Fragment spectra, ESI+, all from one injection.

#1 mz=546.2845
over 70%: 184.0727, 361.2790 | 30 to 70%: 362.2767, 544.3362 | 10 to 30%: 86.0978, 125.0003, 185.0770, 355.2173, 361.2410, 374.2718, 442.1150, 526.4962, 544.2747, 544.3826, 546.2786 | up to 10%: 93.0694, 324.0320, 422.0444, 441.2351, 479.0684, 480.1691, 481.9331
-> Tentative composition C26H45NO9P+. tR 6.7 min.

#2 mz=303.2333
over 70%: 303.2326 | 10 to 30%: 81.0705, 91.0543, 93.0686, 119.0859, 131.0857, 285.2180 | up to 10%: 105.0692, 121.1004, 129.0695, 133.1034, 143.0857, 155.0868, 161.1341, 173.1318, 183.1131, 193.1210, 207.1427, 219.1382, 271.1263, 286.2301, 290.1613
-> Ion formula C20H31O2+; adduct and structure open. tR 7.6 min.

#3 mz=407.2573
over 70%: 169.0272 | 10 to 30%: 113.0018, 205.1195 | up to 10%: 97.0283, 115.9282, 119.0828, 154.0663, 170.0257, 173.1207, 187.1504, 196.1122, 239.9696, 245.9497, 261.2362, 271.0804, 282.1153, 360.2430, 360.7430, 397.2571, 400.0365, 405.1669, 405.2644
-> Tentative composition C20H40O6P+. Another ion of the same compound would help confirm this. Confidence 0.54. tR 8.3 min.
Fragment ions: 97.0283: C5H5O2+ | 169.0272: C4H10O5P+

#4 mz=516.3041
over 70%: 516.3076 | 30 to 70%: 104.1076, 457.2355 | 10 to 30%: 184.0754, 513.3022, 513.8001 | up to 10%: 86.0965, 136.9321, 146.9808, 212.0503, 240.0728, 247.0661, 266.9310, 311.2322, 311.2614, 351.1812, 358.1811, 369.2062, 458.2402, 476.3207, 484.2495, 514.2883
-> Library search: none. No confident formula. Fragments with one fitting formula: 104.1076 C5H14NO+, 86.0965 C5H12N+. Possible markers: 104.1076 (choline). tR 6.6 min.

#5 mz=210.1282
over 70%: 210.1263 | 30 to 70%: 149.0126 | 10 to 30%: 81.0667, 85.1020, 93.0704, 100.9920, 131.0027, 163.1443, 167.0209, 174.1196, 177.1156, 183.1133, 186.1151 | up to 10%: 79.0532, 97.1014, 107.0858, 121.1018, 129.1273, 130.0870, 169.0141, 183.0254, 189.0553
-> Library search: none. No confident formula. Fragments with one fitting formula: 163.1443 C7H19N2O2+, 85.1020 C6H13+. tR 9.2 min.

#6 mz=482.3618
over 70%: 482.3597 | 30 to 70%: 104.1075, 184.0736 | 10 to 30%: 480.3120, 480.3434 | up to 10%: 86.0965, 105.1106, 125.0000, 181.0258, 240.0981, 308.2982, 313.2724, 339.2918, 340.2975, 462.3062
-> Likely the lipid LPC O-16:0 (C24H52NO6P, [M+H]+). Confidence 0.75. tR 7.5 min.
Fragment ions: 86.0965: C5H12N+ | 104.1075: C5H14NO+ | 125.0000: C2H6O4P+ | 181.0258: C5H10O5P+ | 184.0736: C5H15NO4P+ | 339.2918: C21H39O3+ | 482.3597: C24H53NO6P+ precursor

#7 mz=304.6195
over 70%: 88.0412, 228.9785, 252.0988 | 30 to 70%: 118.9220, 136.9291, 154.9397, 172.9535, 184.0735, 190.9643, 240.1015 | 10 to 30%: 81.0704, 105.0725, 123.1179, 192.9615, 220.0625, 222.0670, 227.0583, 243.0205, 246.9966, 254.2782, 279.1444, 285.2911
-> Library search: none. No confident formula. Fragments with one fitting formula: 81.0704 C6H9+. tR 6.9 min.

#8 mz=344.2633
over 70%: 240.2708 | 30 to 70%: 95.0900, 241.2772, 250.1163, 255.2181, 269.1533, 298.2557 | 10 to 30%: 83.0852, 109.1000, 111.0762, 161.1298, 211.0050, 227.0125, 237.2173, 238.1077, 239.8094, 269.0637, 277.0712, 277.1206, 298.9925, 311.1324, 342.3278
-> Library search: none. No confident formula. Fragments with one fitting formula: 83.0852 C6H11+. tR 8.5 min.

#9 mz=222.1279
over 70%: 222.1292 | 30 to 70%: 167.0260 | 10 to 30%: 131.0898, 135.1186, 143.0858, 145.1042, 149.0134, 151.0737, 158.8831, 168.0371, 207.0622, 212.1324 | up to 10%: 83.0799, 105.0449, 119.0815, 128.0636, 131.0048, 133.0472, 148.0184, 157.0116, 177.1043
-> Tentative composition C16H16N+. May be an in-source fragment. Some main peaks are unassigned, so the spectrum may be mixed. tR 9.0 min.

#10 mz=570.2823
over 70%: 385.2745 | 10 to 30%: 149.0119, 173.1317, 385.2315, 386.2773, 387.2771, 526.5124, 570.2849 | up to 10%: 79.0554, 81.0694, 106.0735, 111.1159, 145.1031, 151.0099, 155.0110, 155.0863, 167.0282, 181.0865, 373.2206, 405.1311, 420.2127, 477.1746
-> Tentatively the lipid LPS 22:6 (C28H44NO9P, [M+H]+). This scan alone may not settle the call. Confidence 0.54. tR 6.7 min.
Fragment ions: 79.0554: C6H7+ | 81.0694: C6H9+ | 155.0110: C3H8O5P+ | 155.0863: C12H11+ | 181.0865: C10H13O3+ | 385.2745: C25H37O3+ | 405.1311: C17H26O9P+ | 570.2849: C28H45NO9P+ precursor

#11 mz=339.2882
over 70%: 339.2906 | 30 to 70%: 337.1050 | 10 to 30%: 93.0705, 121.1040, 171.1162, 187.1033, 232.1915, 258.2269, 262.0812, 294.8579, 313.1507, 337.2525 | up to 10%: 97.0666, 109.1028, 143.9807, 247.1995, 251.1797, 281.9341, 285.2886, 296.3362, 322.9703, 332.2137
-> Tentative composition C21H39O3+. This scan alone may not settle the call. tR 9.9 min.

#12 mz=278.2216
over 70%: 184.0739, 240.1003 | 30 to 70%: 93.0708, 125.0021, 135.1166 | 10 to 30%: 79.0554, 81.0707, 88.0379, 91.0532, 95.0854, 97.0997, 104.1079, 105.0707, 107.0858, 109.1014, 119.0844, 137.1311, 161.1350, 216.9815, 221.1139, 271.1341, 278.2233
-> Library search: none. No confident formula. Fragments with one fitting formula: 135.1166 C10H15+, 109.1014 C8H13+, 107.0858 C8H11+, 105.0707 C8H9+, 104.1079 C5H14NO+, 95.0854 C7H11+, 81.0707 C6H9+. Possible markers: 104.1079 (choline). tR 6.8 min.

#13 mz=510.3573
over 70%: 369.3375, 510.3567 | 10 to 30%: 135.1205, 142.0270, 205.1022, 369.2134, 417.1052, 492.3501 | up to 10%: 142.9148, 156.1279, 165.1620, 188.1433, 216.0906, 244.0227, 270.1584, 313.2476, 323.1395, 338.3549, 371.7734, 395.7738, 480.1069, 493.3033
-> Tentative composition C25H53NO7P+. Confidence 0.80. tR 9.0 min.
Fragment ions: 142.0270: C2H9NO4P+ | 188.1433: C13H18N+ | 205.1022: C16H13+ | 369.3375: C23H45O3+ | 510.3567: C25H53NO7P+ precursor

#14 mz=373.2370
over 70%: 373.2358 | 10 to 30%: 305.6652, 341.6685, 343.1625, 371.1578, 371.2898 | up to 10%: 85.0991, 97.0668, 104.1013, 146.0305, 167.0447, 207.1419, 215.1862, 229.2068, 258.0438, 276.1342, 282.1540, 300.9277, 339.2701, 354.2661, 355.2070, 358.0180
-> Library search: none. No confident formula. tR 7.8 min.

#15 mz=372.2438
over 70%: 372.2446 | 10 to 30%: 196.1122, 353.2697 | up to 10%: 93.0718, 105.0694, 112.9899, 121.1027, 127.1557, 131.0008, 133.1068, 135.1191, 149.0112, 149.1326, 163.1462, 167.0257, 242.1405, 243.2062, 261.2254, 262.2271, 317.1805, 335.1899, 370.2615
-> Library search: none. No confident formula. Fragments with one fitting formula: 149.1326 C11H17+. tR 8.3 min.

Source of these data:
Mass spectrometer: maXis
This injection: run type: pooled QC
Study: CalTech murine model autism study
Keywords: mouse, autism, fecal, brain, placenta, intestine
